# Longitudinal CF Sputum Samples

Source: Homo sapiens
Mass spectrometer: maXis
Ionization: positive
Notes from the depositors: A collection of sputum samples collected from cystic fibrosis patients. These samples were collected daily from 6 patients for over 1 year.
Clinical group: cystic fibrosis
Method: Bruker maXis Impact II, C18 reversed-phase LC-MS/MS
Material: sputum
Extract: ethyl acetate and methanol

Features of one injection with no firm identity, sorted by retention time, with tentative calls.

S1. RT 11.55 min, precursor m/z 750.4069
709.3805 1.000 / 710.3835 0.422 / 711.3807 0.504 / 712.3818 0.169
Candidate ion formulas, none certain: C39H60NO13+ (95% of fragment height).

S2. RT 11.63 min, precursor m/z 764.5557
97.0976 0.066 / 120.0805 0.072 "C8H10N+" / 146.9860 0.120 / 184.0740 1.000 / 185.0840 0.088 / 403.2074 0.062 / 439.1953 0.073 / 627.5425 0.094 "C38H76O4P+" / 705.4814 0.172 "C41H70O7P+" / 706.4921 0.180 / 707.4521 0.083 / 707.4857 0.132 / 709.5174 0.083 "C41H74O7P+" / 764.5482 0.156 "C44H79NO7P+ (precursor)"
Probably PC O-36:6, C44H78NO7P, as [M+H]+.

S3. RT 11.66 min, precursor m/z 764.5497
146.9842 0.083 "C4H4O4P+" / 184.0730 1.000 / 185.0776 0.052 / 705.4837 0.065 "C41H70O7P+" / 764.5429 0.115
A weak lead: PC O-36:6, C44H78NO7P, [M+H]+. This scan alone may not settle the call.

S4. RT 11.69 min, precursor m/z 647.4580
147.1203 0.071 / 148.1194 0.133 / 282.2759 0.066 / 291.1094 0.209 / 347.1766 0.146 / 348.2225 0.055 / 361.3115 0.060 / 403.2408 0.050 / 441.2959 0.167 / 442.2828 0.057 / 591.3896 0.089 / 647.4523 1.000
Composition C42H64O3P+; not identified further. This scan alone may not settle the call.

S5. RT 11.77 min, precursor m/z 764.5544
184.0733 1.000 / 705.4894 0.044 "C41H70O7P+" / 707.4961 0.066 "C41H72O7P+" / 708.5045 0.102 / 709.5031 0.062
Probably PC O-36:6, C44H78NO7P, as [M+H]+.

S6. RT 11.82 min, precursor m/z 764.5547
86.0976 0.086 "C5H12N+" / 146.9811 0.104 / 167.1094 0.061 / 183.1234 0.042 / 184.0732 1.000 / 368.1721 0.047 / 561.5130 0.044 / 623.5007 0.057 / 624.7941 0.045 / 705.4851 0.117 "C41H70O7P+" / 706.4898 0.060 / 707.4962 0.120 "C41H72O7P+" / 709.4680 0.073 / 709.5036 0.058
Ion C44H79NO7P+, likely [M+H-H2O]+ of C44H80NO8P; structure open.

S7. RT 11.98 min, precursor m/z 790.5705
184.0730 1.000 / 585.5306 0.056 / 586.5251 0.064 / 587.5405 0.081 "C39H71O3+" / 588.5416 0.098 "C35H75NO3P+" / 607.5022 0.088 / 651.5331 0.055 / 709.3723 0.065 / 731.5024 0.244 "C43H72O7P+" / 732.5040 0.138 / 733.5158 0.231 "C43H74O7P+" / 734.5175 0.087 / 735.5370 0.082 "C43H76O7P+" / 790.5638 0.237 "C46H81NO7P+ (precursor)"
A weak lead: PC O-38:6;O, C46H82NO8P, [M+H-H2O]+.

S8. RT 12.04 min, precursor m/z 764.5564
85.1002 0.051 "C6H13+" / 138.9789 0.064 "C2H4O5P+" / 146.9807 0.135 / 155.1840 0.057 / 184.0731 1.000 / 185.0773 0.055 / 263.2361 0.052 "C18H31O+" / 387.2458 0.056 / 561.5367 0.059 / 705.4952 0.177 / 707.5021 0.220 "C41H72O7P+" / 708.5167 0.054 / 709.5129 0.122 "C41H74O7P+" / 764.5591 0.093 "C44H79NO7P+ (precursor)"
Probably PC O-36:6, C44H78NO7P, as [M+H]+.

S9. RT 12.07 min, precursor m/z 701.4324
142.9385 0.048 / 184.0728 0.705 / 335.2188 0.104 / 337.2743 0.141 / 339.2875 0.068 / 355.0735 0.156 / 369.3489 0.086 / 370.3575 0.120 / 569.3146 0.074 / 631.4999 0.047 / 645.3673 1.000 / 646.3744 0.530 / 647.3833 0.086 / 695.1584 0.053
Mass differences fit C4H8 to 645.3673. Candidate ion formulas, none certain: C37H62N2NaO9+ (88% of fragment height).

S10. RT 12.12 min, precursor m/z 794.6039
124.9985 0.050 "C2H6O4P+" / 184.0725 1.000 / 587.5357 0.053 "C39H71O3+" / 589.5618 0.045 "C36H78O3P+" / 731.5070 0.050 / 733.5095 0.128 / 734.5239 0.042 / 735.5406 0.078 / 792.5825 0.178 / 794.5999 0.129 "C46H85NO7P+ (precursor)"
Best ion formula, uncertain: C46H85NO7P+.

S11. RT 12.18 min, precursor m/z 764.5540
109.1017 0.043 "C8H13+" / 137.0568 0.047 / 146.9822 0.139 / 184.0723 1.000 / 210.9229 0.049 / 291.2308 0.050 "C19H31O2+" / 321.2864 0.047 / 561.5237 0.104 "C37H69O3+" / 583.5064 0.091 "C39H67O3+" / 705.4841 0.057 "C41H70O7P+" / 707.4980 0.265 "C41H72O7P+" / 708.5023 0.136 / 709.5202 0.128 "C41H74O7P+" / 760.5801 0.052
Best ion formula, uncertain: C44H79NO7P+.

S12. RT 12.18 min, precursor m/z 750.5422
146.0018 0.078 / 146.9865 0.063 / 164.0093 0.146 "C4H7NO4P+" / 184.0746 1.000 / 185.0749 0.187 / 361.2676 0.101 / 387.2906 0.080 "C25H39O3+" / 571.4703 0.088 "C37H63O4+" / 611.5344 0.067 / 707.4918 0.072 / 709.3773 0.368 / 710.3884 0.200 / 711.3760 0.142 / 748.5271 0.158
Best ion formula, uncertain: C43H77NO7P+.

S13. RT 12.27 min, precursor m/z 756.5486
86.0972 0.094 "C5H12N+" / 146.9797 0.056 / 184.0743 1.000 / 463.3161 0.049 "C24H48O6P+" / 550.4881 0.055 / 551.5094 0.093 / 571.4681 0.083 "C37H63O4+" / 573.4774 0.062 / 611.5438 0.046 "C41H71O3+" / 686.6030 0.071 / 697.4861 0.067 / 699.5064 0.061 / 754.5403 0.153 / 756.5532 0.075 "C42H79NO8P+ (precursor)"
Ion C42H79NO8P+, likely [M+H]+ of C42H78NO8P; structure open.

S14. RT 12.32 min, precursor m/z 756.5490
123.1098 0.078 / 146.9819 0.346 / 184.0749 1.000 / 185.0750 0.169 / 439.2284 0.134 / 478.3393 0.077 / 550.4799 0.108 "C34H64NO4+" / 571.4684 0.144 "C37H63O4+" / 573.5003 0.140 / 574.4864 0.101 / 696.5043 0.078 / 698.4796 0.186 "C38H69NO8P+" / 712.3795 0.093 / 754.5241 0.168
Probably PC 34:3, C42H78NO8P, as [M+H]+.

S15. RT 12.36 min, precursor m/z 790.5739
146.9825 0.122 "C4H4O4P+" / 184.0728 1.000 / 185.0766 0.050 / 587.5479 0.054 "C36H76O3P+" / 607.5077 0.047 / 608.5060 0.050 / 609.5137 0.103 / 731.4907 0.131 / 731.5314 0.090 "C44H76O6P+" / 732.5021 0.065 / 733.5172 0.190 "C43H74O7P+" / 734.5169 0.060 / 735.5299 0.061 "C43H76O7P+" / 790.5665 0.163 "C46H81NO7P+ (precursor)"
A weak lead: PC O-38:7, C46H80NO7P, [M+H]+.

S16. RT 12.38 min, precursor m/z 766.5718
86.0955 0.055 "C5H12N+" / 146.9811 0.100 / 184.0734 1.000 / 561.5244 0.058 "C37H69O3+" / 563.5349 0.066 / 583.4943 0.042 / 705.4735 0.053 / 707.5006 0.163 "C41H72O7P+" / 708.5099 0.070 / 709.5021 0.130 / 764.5555 0.072 / 766.5679 0.185 "C44H81NO7P+ (precursor)"
Best ion formula, uncertain: C44H81NO7P+.

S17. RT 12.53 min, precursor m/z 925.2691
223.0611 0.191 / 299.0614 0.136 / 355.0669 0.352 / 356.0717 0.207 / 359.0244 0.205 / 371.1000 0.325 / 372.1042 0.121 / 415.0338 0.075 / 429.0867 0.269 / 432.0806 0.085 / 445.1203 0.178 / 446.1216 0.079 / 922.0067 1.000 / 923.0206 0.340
Reads as siloxane background ion. This scan alone may not settle the call.

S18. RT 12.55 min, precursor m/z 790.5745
146.9801 0.156 / 179.0696 0.046 "C10H11O3+" / 184.0733 1.000 / 589.5458 0.049 / 607.4964 0.056 / 609.5028 0.078 / 609.5444 0.049 / 728.5222 0.043 / 731.4933 0.141 "C43H72O7P+" / 732.5120 0.061 / 733.5158 0.326 "C43H74O7P+" / 734.5199 0.086 / 735.5309 0.167 "C43H76O7P+" / 790.5706 0.158 "C46H81NO7P+ (precursor)"
A weak lead: PC O-38:6;O, C46H82NO8P, [M+H-H2O]+.

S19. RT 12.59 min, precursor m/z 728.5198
146.9818 1.000 / 184.0725 0.915 / 223.1344 0.137 / 337.2734 0.376 "C21H37O3+" / 523.4742 0.364 / 543.4971 0.247 "C33H67O5+" / 545.4532 0.396 "C35H61O4+" / 546.4571 0.124 / 666.4769 0.164 / 667.4852 0.182 / 669.4433 0.411 "C37H66O8P+" / 725.5955 0.172 / 725.8190 0.123 / 728.5208 0.647 "C40H75NO8P+ (precursor)"
Best ion formula, uncertain: C40H75NO8P+.

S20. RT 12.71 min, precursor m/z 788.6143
125.1583 0.069 / 146.9850 0.089 "C4H4O4P+" / 184.0732 1.000 / 185.0806 0.097 "C9H13O4+" / 609.5269 0.134 "C41H69O3+" / 646.4481 0.067 "C34H65NO8P+" / 731.5019 0.260 / 733.5080 0.316 / 734.5274 0.071 / 747.5519 0.079 / 759.5598 0.063 / 786.5247 0.071 / 786.5940 0.084 / 788.6154 0.069 "C44H87NO8P+ (precursor)"
Probably PC 36:1, C44H86NO8P, as [M+H]+.

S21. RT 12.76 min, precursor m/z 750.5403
145.9969 0.053 / 164.0027 0.059 / 184.0730 1.000 / 184.1459 0.059 / 185.0773 0.103 / 186.0750 0.109 / 294.3139 0.052 "C20H40N+" / 571.4707 0.074 "C37H63O4+" / 695.4595 0.083 / 709.3684 0.078 / 711.3860 0.049 / 747.6216 0.061 / 748.5299 0.117 / 748.5944 0.050
Best ion formula, uncertain: C43H77NO7P+.

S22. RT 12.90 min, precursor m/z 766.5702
146.9848 0.070 "C4H4O4P+" / 184.0734 1.000 / 561.5204 0.129 "C37H69O3+" / 583.4975 0.051 / 585.5280 0.043 "C39H69O3+" / 707.4956 0.216 "C41H72O7P+" / 708.5010 0.086 / 709.5139 0.142 "C41H74O7P+" / 710.5267 0.046 / 764.5828 0.043 / 766.5624 0.148
Best ion formula, uncertain: C44H81NO7P+.

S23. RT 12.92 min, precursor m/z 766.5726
146.9805 0.117 / 184.0740 1.000 / 255.1201 0.047 / 559.5250 0.043 / 561.5276 0.075 / 562.5161 0.040 "C36H68NO3+" / 583.5023 0.091 / 584.5149 0.041 / 707.4993 0.255 "C41H72O7P+" / 708.5015 0.204 / 709.5165 0.198 "C41H74O7P+" / 764.5555 0.045 / 766.5684 0.201 "C44H81NO7P+ (precursor)"
Best ion formula, uncertain: C44H81NO7P+.

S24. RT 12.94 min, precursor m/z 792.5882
123.1150 0.043 "C9H15+" / 146.9830 0.151 "C4H4O4P+" / 184.0733 1.000 / 185.0748 0.070 / 587.5325 0.087 / 609.5165 0.081 / 610.5305 0.043 / 731.5108 0.080 / 733.5190 0.160 "C43H74O7P+" / 734.5179 0.105 / 735.5235 0.163 "C43H76O7P+" / 736.5463 0.081 / 790.5688 0.075 / 792.5898 0.228 "C46H83NO7P+ (precursor)"
A weak lead: PC O-38:6, C46H82NO7P, [M+H]+. This scan alone may not settle the call.

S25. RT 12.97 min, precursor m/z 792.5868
146.9841 0.147 "C4H4O4P+" / 184.0745 1.000 / 185.0729 0.076 / 587.5367 0.174 "C39H71O3+" / 609.5222 0.086 / 728.5286 0.081 / 731.5102 0.124 / 732.5044 0.092 / 733.5121 0.512 "C43H74O7P+" / 734.5189 0.155 / 735.5210 0.219 / 736.5362 0.092 / 790.5880 0.101 / 792.5850 0.456 "C46H83NO7P+ (precursor)"
Best ion formula, uncertain: C46H83NO7P+. This spectrum alone may not be enough to confirm it.

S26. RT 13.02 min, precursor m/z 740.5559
120.9670 0.066 "C2H2O4P+" / 146.9824 0.098 "C4H4O4P+" / 184.0719 1.000 / 536.5080 0.044 / 559.4945 0.050 / 668.5224 0.041 / 681.4802 0.097 "C39H70O7P+" / 683.4922 0.134 / 684.5169 0.062 / 737.5546 0.044 / 740.5562 0.083
Probably PC O-34:4, C42H78NO7P, as [M+H]+.

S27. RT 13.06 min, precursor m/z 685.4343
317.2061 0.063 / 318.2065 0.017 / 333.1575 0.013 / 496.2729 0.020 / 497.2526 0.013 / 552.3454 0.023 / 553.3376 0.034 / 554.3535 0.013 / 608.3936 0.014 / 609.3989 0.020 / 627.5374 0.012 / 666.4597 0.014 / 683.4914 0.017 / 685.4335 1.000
Best ion formula, uncertain: C42H63NaO4P+. Another ion of the same compound would help confirm this.

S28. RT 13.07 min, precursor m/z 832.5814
146.9854 0.227 / 147.0663 0.140 "C6H11O4+" / 167.0596 0.119 / 184.0743 0.930 / 299.0623 0.173 / 355.0679 0.207 / 649.5147 1.000 / 650.5132 0.370 / 768.5939 0.134 / 773.5119 0.438 "C43H75NaO8P+" / 774.5128 0.358 / 775.5111 0.169 / 830.5387 0.114 / 832.5788 0.887 "C46H84NNaO8P+ (precursor)"
Best ion formula, uncertain: C46H84NNaO8P+. Class: Glycerophospholipids.

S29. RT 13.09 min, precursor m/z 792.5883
146.9827 0.160 "C4H4O4P+" / 184.0736 1.000 / 185.0757 0.054 / 587.5350 0.119 / 589.5581 0.059 "C39H73O3+" / 609.5231 0.054 / 731.4992 0.089 / 733.5115 0.395 "C43H74O7P+" / 734.5182 0.158 / 735.5338 0.199 "C43H76O7P+" / 736.5318 0.097 "C42H75NO7P+" / 790.5739 0.075 / 792.5895 0.432 "C46H83NO7P+ (precursor)"
Best ion formula, uncertain: C46H83NO7P+. Another ion of the same compound would help confirm this.
